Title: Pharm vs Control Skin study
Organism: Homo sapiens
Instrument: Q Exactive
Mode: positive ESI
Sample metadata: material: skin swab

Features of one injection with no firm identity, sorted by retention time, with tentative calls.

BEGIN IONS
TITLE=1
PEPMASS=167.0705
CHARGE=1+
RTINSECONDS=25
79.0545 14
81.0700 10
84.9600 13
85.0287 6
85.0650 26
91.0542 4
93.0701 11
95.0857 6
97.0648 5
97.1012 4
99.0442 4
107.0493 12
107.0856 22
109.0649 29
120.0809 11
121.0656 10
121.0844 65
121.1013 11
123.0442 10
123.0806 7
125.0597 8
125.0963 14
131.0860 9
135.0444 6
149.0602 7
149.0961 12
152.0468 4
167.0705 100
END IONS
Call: Mass differences fit CH2O2 to 121.0656, C2H4O2 to 107.0493, C2H2O3 to 93.0701, C3H2O3 to 81.0700. Small ions: 125.0597 C7H9O2+, 123.0442 C7H7O2+, 109.0649 C7H9O+, 107.0856 C8H11+, 107.0493 C7H7O+, 99.0442 C5H7O2+, 97.0648 C6H9O+, 95.0857 C7H11+, 93.0701 C7H9+, 91.0542 C7H7+, 85.0650 C5H9O+, 85.0287 C4H5O2+, 81.0700 C6H9+, 79.0545 C6H7+.

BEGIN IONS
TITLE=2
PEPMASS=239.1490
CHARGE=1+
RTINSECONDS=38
56.9647 2
89.0598 100 C4H9O2+ (*CCOCCO)
132.8779 2
133.0860 37 C6H13O3+ (*CCOCCOCCO)
151.0962 3
164.0675 4
177.1120 3
179.0686 12
194.0790 2
195.1197 3
221.0788 4
221.1165 4
239.1476 7 C10H23O6+ precursor
END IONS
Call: Likely pentaethylene glycol, OCCOCCOCCOCCOCCO (C10H22O6, [M+H]+). Class: Organooxygen compounds. Confidence 0.88.
Possible structures for C10H22O6 [M+H]+ (probability): pentaethylene glycol, OCCOCCOCCOCCOCCO 88% | other 12%

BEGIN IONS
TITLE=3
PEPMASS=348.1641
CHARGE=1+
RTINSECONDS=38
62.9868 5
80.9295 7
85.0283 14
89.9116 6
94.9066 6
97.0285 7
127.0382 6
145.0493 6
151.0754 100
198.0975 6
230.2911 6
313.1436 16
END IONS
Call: Small ions: 97.0285 C5H5O2+, 85.0283 C4H5O2+.

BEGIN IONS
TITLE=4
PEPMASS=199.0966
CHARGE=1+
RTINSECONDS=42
67.0547 6 C5H7+ (C5H8O4 lost)
71.0495 32 C4H7O+ (C6H8O3 lost)
79.0545 10 C6H7+ (C4H8O4 lost)
93.0700 24 C7H9+ (C3H6O4 lost)
95.0492 90 C6H7O+ (C4H8O3 lost)
97.0650 11 C6H9O+ (C4H6O3 lost)
99.0441 51 C5H7O2+ (C5H8O2 lost)
99.0805 19 C6H11O+ (C4H4O3 lost)
107.0855 15 C8H11+ (C2H4O4 lost)
109.0648 25 C7H9O+ (C3H6O3 lost)
111.0441 16 C6H7O2+ (C4H8O2 lost)
111.0805 29 C7H11O+ (C3H4O3 lost)
117.0701 6 C9H9+ (CH6O4 lost)
121.0650 20 C8H9O+ (C2H6O3 lost)
123.0441 75 C7H7O2+ (C3H8O2 lost)
125.0597 9 C7H9O2+ (C3H6O2 lost)
127.0755 10 C7H11O2+ (C3H4O2 lost)
135.0805 48 C9H11O+ (CH2O2 + H2O lost)
139.0754 69 C8H11O2+ (C2H4O2 lost)
140.0469 100 C7H8O3+•
141.0550 14 C7H9O3+ (C3H6O lost)
149.0233 6
153.0920 25 C9H13O2+ (CH2O2 lost)
155.0703 27 C8H11O3+ (C2H4O lost)
163.0755 36 C10H11O2+ (2 H2O lost)
181.0503 10
181.0860 33 C10H13O3+ (H2O lost)
199.0945 20 C10H15O4+ precursor
END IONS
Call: Likely formula C10H14O4 ([M+H]+, ion C10H15O4+). This scan alone may not settle the call. Confidence 0.81.

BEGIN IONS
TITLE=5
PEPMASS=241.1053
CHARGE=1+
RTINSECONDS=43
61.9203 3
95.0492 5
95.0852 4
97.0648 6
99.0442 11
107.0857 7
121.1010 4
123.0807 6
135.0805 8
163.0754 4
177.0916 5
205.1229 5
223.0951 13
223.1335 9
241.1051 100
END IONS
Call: Mass differences fit H2O to 223.0951. Small ions: 135.0805 C9H11O+, 121.1010 C9H13+, 107.0857 C8H11+, 99.0442 C5H7O2+, 97.0648 C6H9O+, 95.0852 C7H11+, 95.0492 C6H7O+.

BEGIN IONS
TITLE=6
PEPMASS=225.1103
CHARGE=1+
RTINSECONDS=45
56.8947 2
81.0702 2 C6H9+ (C4H9NaO4 lost)
95.0491 4 C6H7O+ (C4H11NaO3 lost)
99.0440 3 C5H7O2+ (C5H11NaO2 lost)
111.0804 9 C7H11O+ (C3H7NaO3 lost)
113.0596 3 C6H9O2+ (C4H9NaO2 lost)
121.0651 3 C8H9O+ (C2H9NaO3 lost)
123.0441 3 C7H7O2+ (C3H11NaO2 lost)
123.0802 5
125.0596 4 C7H9O2+ (C3H9NaO2 lost)
139.0747 5 C8H11O2+ (C2H7NaO2 lost)
147.0805 5 C10H11O+ (H7NaO3 lost)
149.0585 2
149.0961 3 C10H13O+ (H5NaO3 lost)
151.0750 3 C9H11O2+ (CH7NaO2 lost)
161.0598 11
165.0544 3
165.0913 5 C10H13O2+ (H5NaO2 lost)
167.0708 3
179.0696 11
207.0649 5
207.0998 8 C10H16NaO3+ (H2O lost)
207.1371 2
225.1099 100 C10H18NaO4+ precursor
END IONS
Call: Tentative composition C10H18NaO4+. Possibly formed in the source. Confidence 0.51.

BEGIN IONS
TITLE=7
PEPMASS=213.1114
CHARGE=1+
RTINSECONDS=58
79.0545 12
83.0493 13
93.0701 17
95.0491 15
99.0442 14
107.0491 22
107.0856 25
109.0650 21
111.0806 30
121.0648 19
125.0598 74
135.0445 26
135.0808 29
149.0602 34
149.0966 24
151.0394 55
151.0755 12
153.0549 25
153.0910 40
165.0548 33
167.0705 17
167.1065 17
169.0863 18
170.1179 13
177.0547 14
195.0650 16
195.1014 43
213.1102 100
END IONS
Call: Mass differences fit H2O to 195.1014, CH2O2 to 167.1065, C2H6O to 167.0705, C2H4O2 to 153.0910. Small ions: 169.0863 C9H13O3+, 167.0705 C9H11O3+, 153.0549 C8H9O3+, 151.0755 C9H11O2+, 149.0966 C10H13O+, 135.0808 C9H11O+, 125.0598 C7H9O2+, 121.0648 C8H9O+, 111.0806 C7H11O+, 109.0650 C7H9O+, 107.0856 C8H11+, 107.0491 C7H7O+, 99.0442 C5H7O2+, 95.0491 C6H7O+, 93.0701 C7H9+, 83.0493 C5H7O+, 79.0545 C6H7+.

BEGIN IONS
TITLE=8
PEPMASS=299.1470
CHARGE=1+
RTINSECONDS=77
95.0490 4 C6H7O+
99.0444 6 C5H7O2+
241.1057 5 C10H18NaO5+ (C3H6O lost)
251.1263 6 C12H20NaO4+ (CH4O2 lost)
281.1378 15
299.1468 100 C13H24NaO6+ precursor
END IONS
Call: Composition C13H24NaO6+; not identified further. This scan alone may not settle the call. Confidence 0.94.

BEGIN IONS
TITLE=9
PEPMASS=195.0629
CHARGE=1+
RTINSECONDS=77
52.9121 4
55.0185 13 C3H3O+ (C5H9NaO3 lost)
89.0596 5 C4H9O2+ (C4H3NaO2 lost)
93.0705 6 C7H9+ (CH3NaO4 lost)
107.0495 6 C7H7O+ (CH5NaO3 lost)
107.0860 18
109.0657 7 C7H9O+ (CH3NaO3 lost)
121.0650 12 C8H9O+ (H3NaO3 lost)
121.1017 15
135.0811 22
137.0598 7 C8H9O2+ (H3NaO2 lost)
141.0550 16 C7H9O3+ (CH3NaO lost)
149.0963 26
153.0914 6
177.0912 14
195.0632 100 C8H12NaO4+ precursor
END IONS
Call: Tentative composition C8H12NaO4+. Confidence 0.51.

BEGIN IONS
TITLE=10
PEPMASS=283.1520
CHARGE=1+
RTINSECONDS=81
82.0247 1
89.0598 16 C4H9O2+ (C9H15NaO3 lost)
125.0597 1 C7H9O2+ (C6H15NaO3 lost)
133.0860 5 C6H13O3+ (C7H11NaO2 lost)
223.0937 3 C10H16NaO4+ (C3H8O lost)
225.1098 2 C10H18NaO4+ (C3H6O lost)
265.1415 9 C13H22NaO4+ (H2O lost)
283.1516 100 C13H24NaO5+ precursor
END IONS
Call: Likely formula C13H24O5 ([M+Na]+, ion C13H24NaO5+). Confidence 0.72.

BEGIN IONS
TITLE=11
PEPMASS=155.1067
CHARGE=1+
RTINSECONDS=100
57.0342 5 C3H5O+ (C6H10O lost)
57.0704 5 C4H9+ (C5H6O2 lost)
58.0657 17
67.0547 17 C5H7+ (C4H8O2 lost)
69.0338 6 C4H5O+ (C5H10O lost)
71.0495 17 C4H7O+ (C5H8O lost)
81.0337 9 C5H5O+ (C4H10O lost)
81.0700 23 C6H9+ (C3H6O2 lost)
85.0650 16 C5H9O+ (C4H6O lost)
93.0701 14 C7H9+ (C2H6O2 lost)
95.0492 100 C6H7O+ (C3H8O lost)
95.0856 37 C7H11+ (C2H4O2 lost)
97.0648 58 C6H9O+ (C3H6O lost)
99.0442 46 C5H7O2+ (C4H8 lost)
107.0855 5 C8H11+ (CH4O2 lost)
109.0285 10
109.0649 31 C7H9O+ (C2H6O lost)
109.1013 29 C8H13+ (CH2O2 lost)
111.0805 13 C7H11O+ (C2H4O lost)
113.0597 8 C6H9O2+ (C3H6 lost)
113.9638 11
123.0440 11
127.0391 66
137.0235 7
137.0599 25
137.0960 18 C9H13O+ (H2O lost)
140.0470 31
155.1068 42 C9H15O2+ precursor
END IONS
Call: Likely formula C9H14O2 ([M+H]+, ion C9H15O2+). Confidence 0.83.

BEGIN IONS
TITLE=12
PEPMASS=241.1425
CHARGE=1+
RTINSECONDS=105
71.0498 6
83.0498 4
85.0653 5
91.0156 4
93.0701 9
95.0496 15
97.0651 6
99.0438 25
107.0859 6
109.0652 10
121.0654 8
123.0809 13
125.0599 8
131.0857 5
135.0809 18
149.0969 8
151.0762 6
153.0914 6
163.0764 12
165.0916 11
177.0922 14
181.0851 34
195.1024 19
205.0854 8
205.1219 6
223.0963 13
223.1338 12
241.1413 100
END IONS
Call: Mass differences fit 2 H2O to 205.1219. Small ions: 165.0916 C10H13O2+, 153.0914 C9H13O2+, 135.0809 C9H11O+, 125.0599 C7H9O2+, 109.0652 C7H9O+, 107.0859 C8H11+, 99.0438 C5H7O2+, 97.0651 C6H9O+, 95.0496 C6H7O+, 93.0701 C7H9+, 85.0653 C5H9O+.

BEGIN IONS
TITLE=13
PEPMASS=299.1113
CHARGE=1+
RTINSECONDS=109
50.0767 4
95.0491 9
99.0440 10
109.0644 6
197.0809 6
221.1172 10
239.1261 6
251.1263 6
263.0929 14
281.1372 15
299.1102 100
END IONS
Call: Small ions: 99.0440 C5H7O2+, 95.0491 C6H7O+.

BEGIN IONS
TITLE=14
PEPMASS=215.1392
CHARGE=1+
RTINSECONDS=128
57.0339 3
61.0402 27
67.0547 5 C5H7+ (C5H12N2O3 lost)
70.0292 4
71.0132 5 C3H3O2+ (C7H16N2O lost)
71.0495 6 C4H7O+ (C6H12N2O2 lost)
81.0701 4 C6H9+ (C4H10N2O3 lost)
85.0398 18 C3H5N2O+ (C7H14O2 lost)
93.0702 5 C7H9+ (C3H10N2O3 lost)
95.0492 4 C6H7O+ (C4H12N2O2 lost)
95.0857 23 C7H11+ (C3H8N2O3 lost)
99.0443 10 C5H7O2+ (C5H12N2O lost)
107.0857 3
109.0649 4
109.1014 13 C8H13+ (C2H6N2O3 lost)
111.0805 5 C7H11O+ (C3H8N2O2 lost)
119.0859 4
123.0804 4
133.1013 4
137.0963 8 C9H13O+ (CH6N2O2 lost)
139.0758 3
151.0760 5 C9H11O2+ (CH8N2O lost)
151.1119 7
154.1227 8 C9H16NO+ (CH3NO2 lost)
155.1068 100 C9H15O2+ (CH4N2O lost)
179.1063 8
197.1169 5
215.1396 95 C10H19N2O3+ precursor
END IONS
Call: [M+H]+ of C10H18N2O3; best candidate, uncertain: Dethiobiotin, CC1NC(=O)NC1CCCCCC(=O)O. Confidence 0.58.
Possible structures for C10H18N2O3 [M+H]+ (probability): Dethiobiotin, CC1NC(=O)NC1CCCCCC(=O)O 58% | other 42%

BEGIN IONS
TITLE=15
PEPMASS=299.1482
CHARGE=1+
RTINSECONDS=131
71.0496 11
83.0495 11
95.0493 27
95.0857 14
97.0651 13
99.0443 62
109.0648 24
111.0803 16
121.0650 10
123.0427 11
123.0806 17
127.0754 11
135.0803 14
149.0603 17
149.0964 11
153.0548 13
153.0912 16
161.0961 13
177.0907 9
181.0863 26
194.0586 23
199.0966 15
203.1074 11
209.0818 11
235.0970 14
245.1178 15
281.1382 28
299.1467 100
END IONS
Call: Mass differences fit H2O to 281.1382, C6H10O4 to 153.0912. Small ions: 153.0912 C9H13O2+, 153.0548 C8H9O3+, 149.0964 C10H13O+, 135.0803 C9H11O+, 127.0754 C7H11O2+, 121.0650 C8H9O+, 111.0803 C7H11O+, 109.0648 C7H9O+, 99.0443 C5H7O2+, 97.0651 C6H9O+, 95.0857 C7H11+, 95.0493 C6H7O+, 83.0495 C5H7O+, 71.0496 C4H7O+.
